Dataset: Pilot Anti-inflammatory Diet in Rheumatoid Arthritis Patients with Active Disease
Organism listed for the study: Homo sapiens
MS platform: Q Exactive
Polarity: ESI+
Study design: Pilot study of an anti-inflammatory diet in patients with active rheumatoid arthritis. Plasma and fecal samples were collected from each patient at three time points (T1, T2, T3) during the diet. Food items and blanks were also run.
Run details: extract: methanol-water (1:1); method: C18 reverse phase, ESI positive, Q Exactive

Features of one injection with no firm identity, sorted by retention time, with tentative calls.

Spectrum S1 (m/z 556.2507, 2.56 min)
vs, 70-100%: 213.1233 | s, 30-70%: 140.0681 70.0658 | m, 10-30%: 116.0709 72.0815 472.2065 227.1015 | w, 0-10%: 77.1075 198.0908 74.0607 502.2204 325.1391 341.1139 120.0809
Low-mass fragments fit 120.0809 C8H10N+, 116.0709 C5H10NO2+, 74.0607 C3H8NO+, 72.0815 C4H10N+, 70.0658 C4H8N+. Often a marker: 70.0658 (proline immonium); isomers are possible.

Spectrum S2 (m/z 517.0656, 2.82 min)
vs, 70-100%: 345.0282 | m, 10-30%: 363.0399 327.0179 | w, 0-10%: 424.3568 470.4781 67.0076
Ranked ion formulas (unconfirmed): C14H22NaO19+ (score 0.10, explains 77%).

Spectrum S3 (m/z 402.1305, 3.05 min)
vs, 70-100%: 384.1193 [C19H18N3O6+ (H2O lost)] 309.0871 [C17H13N2O4+ (C2H7NO3 lost)] | s, 30-70%: 327.0982 [C17H15N2O5+ (C2H5NO2 lost)] 299.1026 [C16H15N2O4+] | m, 10-30%: 291.0762 [C17H11N2O3+] 402.1308 [C19H20N3O7+ precursor] 227.0815 [C13H11N2O2+] 255.0757 [C14H11N2O3+] 336.0990 [C18H14N3O4+ (CH6O3 lost)] | w, 0-10%: 312.0976 [C16H14N3O4+ (C3H6O3 lost)] 279.0767 [C16H11N2O3+] 281.0920 [C16H13N2O3+] 251.0821 [C15H11N2O2+] 225.0672 [C13H9N2O2+]
Ion C19H20N3O7+, likely [M+H]+ of C19H19N3O7; structure open. (p = 0.89)

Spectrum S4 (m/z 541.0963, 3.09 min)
vs, 70-100%: 293.0420 [C15H10NaO5+] | m, 10-30%: 541.0961 [C24H22NaO13+ precursor] 455.0944 [C21H20NaO10+ (C3H2O3 lost)] | w, 0-10%: 497.0983 319.2262 319.3369
[M+Na]+ of C24H22O13; probably O=C(O)CC(=O)OCC1OC(Oc2cc(O)c3c(=O)cc(-c4ccc(O)cc4)oc3c2)C(O)C(O)C1O or a near isomer. (p = 0.83).
Chance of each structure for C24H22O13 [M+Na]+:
- O=C(O)CC(=O)OCC1OC(Oc2cc(O)c3c(=O)cc(-c4ccc(O)cc4)oc3c2)C(O)C(O)C1O 0.16
- Malonylgenistin, O=C(O)CC(=O)OCC1OC(Oc2cc(O)c3c(=O)c(-c4ccc(O)cc4)coc3c2)C(O)C(O)C1O 0.06
- not listed 0.78

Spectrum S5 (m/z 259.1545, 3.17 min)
vs, 70-100%: 215.1278 [C11H19O4+ (C2H4O lost)] 259.1539 [C13H23O5+ precursor] | s, 30-70%: 97.1016 [C7H13+] | m, 10-30%: 125.0962 [C8H13O+] 107.0856 [C8H11+] | w, 0-10%: 99.0443 [C5H7O2+] 83.0860 [C6H11+] 67.0549 [C5H7+] 197.1178 [C11H17O3+ (C2H6O2 lost)] 55.0550 [C4H7+] 135.0800 [C9H11O+] 79.0550 [C6H7+] 81.0703 [C6H9+] 74.9458
[M+H]+ of C13H22O5; best candidate, uncertain: 1,4,7-trioxacyclohexadecane-8,16-dione, O=C1CCCCCCCC(=O)OCCOCCO1. (p = 0.54).
Chance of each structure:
- 1,4,7-trioxacyclohexadecane-8,16-dione, O=C1CCCCCCCC(=O)OCCOCCO1 as [M+H]+ 0.54
- 9-[2-(2-hydroxyethoxy)ethoxy]-9-oxononanoic acid, O=C(O)CCCCCCCC(=O)OCCOCCO as [M+H-H2O]+ 0.05
- bis(2-hydroxyethyl) nonanedioate, O=C(CCCCCCCC(=O)OCCO)OCCO as [M+H-H2O]+ 0.04
- not listed 0.37

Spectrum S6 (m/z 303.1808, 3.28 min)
vs, 70-100%: 215.1277 [C11H19O4+ (C4H8O2 lost)] | s, 30-70%: 303.1797 [C15H27O6+ precursor] 99.0445 [C5H7O2+] | m, 10-30%: 197.1172 [C11H17O3+] 259.1541 [C13H23O5+ (C2H4O lost)] 97.1017 [C7H13+] 125.0963 [C8H13O+] | w, 0-10%: 67.0549 [C5H7+] 83.0861 [C6H11+] 107.0859 [C8H11+] 180.1016 87.8898 55.0549 [C4H7+]
Ion C15H27O6+, likely [M+H]+ of C15H26O6; structure open. (p = 0.89).
Chance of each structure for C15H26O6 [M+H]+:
- O=C1CCCCCCCC(=O)OCCOCCOCCO1 (in silico) 0.17
- not listed 0.83

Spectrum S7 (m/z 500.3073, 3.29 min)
vs, 70-100%: 201.1119 [C10H17O4+] | m, 10-30%: 245.1386 [C12H21O5+] 289.1643 89.0602 [C4H9O2+] 183.1022 [C10H15O3+] | w, 0-10%: 83.0859 [C6H11+] 133.0851 108.9273 181.0442
Ion C22H46NO11+, likely [M+NH4]+ of C22H42O11; structure open. (p = 0.87)

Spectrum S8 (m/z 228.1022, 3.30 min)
vs, 70-100%: 182.0965 [C13H12N+ (CH2O2 lost)] 228.1019 [C14H14NO2+ precursor] | m, 10-30%: 165.0701 [C13H9+ (CH5NO2 lost)] | w, 0-10%: 84.9599 58.9590
Ion C14H14NO2+, likely [M+H]+ of C14H13NO2; structure open. (p = 0.90)

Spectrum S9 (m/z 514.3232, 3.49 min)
vs, 70-100%: 215.1280 [C11H19O4+] | m, 10-30%: 259.1541 [C13H23O5+] 89.0603 [C4H9O2+] | w, 0-10%: 303.1802 133.0859 [C6H13O3+] 479.2835 125.0964 [C8H13O+] 97.1017 [C7H13+] 347.2055 391.2331 91.9244 83.0862 483.2000 99.0445
Ion C23H48NO11+, likely [M+NH4]+ of C23H44O11; structure open. (p = 0.87).
Chance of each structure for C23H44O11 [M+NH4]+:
- O=C(O)CCCCCCCC(=O)OCCOCCOCCOCCOCCOCCOCCO (in silico) 0.15
- O=C(CCCCCCCC(=O)OCCOCCOCCOCCO)OCCOCCOCCO (in silico) 0.07
- not listed 0.78

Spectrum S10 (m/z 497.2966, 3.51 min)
vs, 70-100%: 215.1278 [C11H19O4+] | m, 10-30%: 259.1543 [C13H23O5+] 308.2977 89.0604 [C4H9O2+] | w, 0-10%: 125.0959 [C8H13O+] 133.0859 [C6H13O3+] 425.7646 352.9761 85.9743 83.0864 [C6H11+]
Ion C23H45O11+, likely [M+H]+ of C23H44O11; structure open. (p = 0.83).
Chance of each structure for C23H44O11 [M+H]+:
- O=C(CCCCCCCC(=O)OCCOCCOCCOCCO)OCCOCCOCCO (in silico) 0.08
- O=C(O)CCCCCCCC(=O)OCCOCCOCCOCCOCCOCCOCCO (in silico) 0.05
- not listed 0.87

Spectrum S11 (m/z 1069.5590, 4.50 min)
vs, 70-100%: 423.3622 [C30H47O+] 145.0497 [C6H9O4+] | s, 30-70%: 85.0290 [C4H5O2+] 127.0392 [C6H7O3+] 405.3507 [C30H45+] 141.0183 [C6H5O4+] | m, 10-30%: 203.1790 [C15H23+] 95.0861 [C7H11+] 217.1955 [C16H25+] 71.0499 [C4H7O+] 201.1643 [C15H21+] 109.1019 [C8H13+] 177.1646 [C13H21+] 101.0241 [C4H5O3+]
[M+H]+ of C54H84O21; probably Soyasaponin bg, CC1=C(O)C(=O)CC(OC2CC(C)(C)CC3C4=CCC5C6(C)CCC(OC7OC(C(=O)O)C(O)C(O)C7OC7OC(CO)C(O)C(O)C7OC7OC(C)C(O)C(O)C7O)C(C)(CO)C6CCC5(C)C4(C)CCC23C)O1 or a near isomer. (p = 0.89).
Chance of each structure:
- Soyasaponin bg, CC1=C(O)C(=O)CC(OC2CC(C)(C)CC3C4=CCC5C6(C)CCC(OC7OC(C(=O)O)C(O)C(O)C7OC7OC(CO)C(O)C(O)C7OC7OC(C)C(O)C(O)C7O)C(C)(CO)C6CCC5(C)C4(C)CCC23C)O1 as [M+H]+ 0.21
- Primulic acid, CC1OC(OC2C(OC3CCC4(C)C(CCC5(C)C4CC=C4C6CC(C)(C)CCC6(CO)C(O)CC45C)C3(C)C)OC(C(=O)O)C(OC3OC(COC4OC(CO)C(O)C(O)C4O)C(O)C(O)C3O)C2O)C(O)C(O)C1O as [M+H-2H2O]+ 0.03
- not listed 0.76

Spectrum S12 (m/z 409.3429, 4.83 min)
vs, 70-100%: 84.0814 [C5H10N+] 409.3430 [C24H45N2O3+ precursor] | s, 30-70%: 129.1022 [C6H13N2O+] 130.0863 [C6H12NO2+] | m, 10-30%: 147.1129 [C6H15N2O2+] | w, 0-10%: 180.9308 120.9755 57.0702
A weak lead: FA 18:2 amide of lysine, C24H44N2O3, [M+H]+. (p = 0.50)

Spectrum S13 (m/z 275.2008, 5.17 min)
vs, 70-100%: 275.2002 [C18H27O2+ precursor] | m, 10-30%: 219.1735 133.1011 [C10H13+] 147.1170 [C11H15+] 105.0703 [C8H9+] 119.0857 [C9H11+] 91.0550 [C7H7+] 145.1015 [C11H13+] 131.0853 [C10H11+] | w, 0-10%: 81.0704 [C6H9+] 83.0862 [C6H11+] 79.0548 [C6H7+] 149.0960 [C10H13O+] 67.0551 [C5H7+]
Ion formula C18H27O2+; adduct and structure open. (p = 1.00)

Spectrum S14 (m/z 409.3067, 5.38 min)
vs, 70-100%: 130.0500 [C5H8NO3+] | s, 30-70%: 129.0661 [C5H9N2O2+] 147.0769 [C5H11N2O3+] 84.0449 [C4H6NO+] | m, 10-30%: 83.0609 [C4H7N2+] 81.0704 [C6H9+] 77.0779 308.3074 67.0549 [C5H7+] | w, 0-10%: 101.0711 [C4H9N2O+] 95.0859 [C7H11+] 247.8498 109.1017 [C8H13+] 330.8376
A weak lead: FA 18:2 amide of glutamine, C23H40N2O4, [M+H]+. (p = 0.53)

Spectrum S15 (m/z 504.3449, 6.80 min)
vs, 70-100%: 504.3441 [C26H51NO6P+ precursor] 86.0969 [C5H12N+] | m, 10-30%: 163.0157 [C5H8O4P+] 125.0002 [C2H6O4P+] 445.2687 | w, 0-10%: 308.2597 [C19H34NO2+] 479.2072 77.1038 277.2657 458.6706 244.8352 71.0733 55.9723
Ion formula C26H51NO6P+; adduct and structure open. (p = 0.98)

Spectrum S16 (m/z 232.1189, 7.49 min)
vs, 70-100%: 150.0662 [C7H8N3O+ (C4H6N2 lost)] | s, 30-70%: 232.1197 [C11H14N5O+ precursor] 83.0610 [C4H7N2+] 148.0870 [C8H10N3+ (C3H4N2O lost)] | m, 10-30%: 107.0608 [C6H7N2+] | w, 0-10%: 124.0871 190.0977 191.0936 189.1134 116.9645 110.9997 66.0346
Ion C11H14N5O+, likely [M+H]+ of C11H13N5O; structure open. A better scan would help confirm this. (p = 0.78)

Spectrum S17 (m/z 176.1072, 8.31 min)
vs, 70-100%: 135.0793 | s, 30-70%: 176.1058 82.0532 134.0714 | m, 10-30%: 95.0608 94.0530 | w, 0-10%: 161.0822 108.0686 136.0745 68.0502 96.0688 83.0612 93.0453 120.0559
Tentative composition C11H14NO+. The call may need more than this one scan.

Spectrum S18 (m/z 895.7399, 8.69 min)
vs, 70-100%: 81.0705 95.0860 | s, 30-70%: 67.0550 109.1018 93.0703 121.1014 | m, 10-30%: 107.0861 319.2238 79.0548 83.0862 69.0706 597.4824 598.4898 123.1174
Low-mass fragments fit 123.1174 C9H15+, 121.1014 C9H13+, 109.1018 C8H13+, 107.0861 C8H11+, 95.0860 C7H11+, 93.0703 C7H9+, 83.0862 C6H11+, 81.0705 C6H9+, 79.0548 C6H7+, 69.0706 C5H9+, 67.0550 C5H7+.

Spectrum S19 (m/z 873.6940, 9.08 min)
vs, 70-100%: 95.0861 [C7H11+] 93.0704 [C7H9+] 595.4714 81.0705 [C6H9+] | s, 30-70%: 57.0707 [C4H9+] 67.0550 [C5H7+] 121.1014 [C9H13+] 79.0549 [C6H7+] 107.0861 [C8H11+] 71.0863 [C5H11+] 109.1015 [C8H13+] 873.6937 [C55H94NaO6+ precursor] 83.0861 [C6H11+] | m, 10-30%: 573.4911 [C37H65O4+]
Tentative composition C55H94NaO6+.

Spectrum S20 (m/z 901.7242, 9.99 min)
vs, 70-100%: 81.0705 [C6H9+] 95.0860 [C7H11+] 67.0550 [C5H7+] | s, 30-70%: 93.0705 [C7H9+] 79.0549 [C6H7+] 109.1016 [C8H13+] 107.0861 [C8H11+] 69.0706 [C5H9+] 901.7222 [C57H98NaO6+ precursor] 121.1012 [C9H13+] 83.0862 [C6H11+] | m, 10-30%: 135.1171 [C10H15+] 621.4843 [C39H66NaO4+] 57.0708 [C4H9+]
Tentative composition C57H98NaO6+.
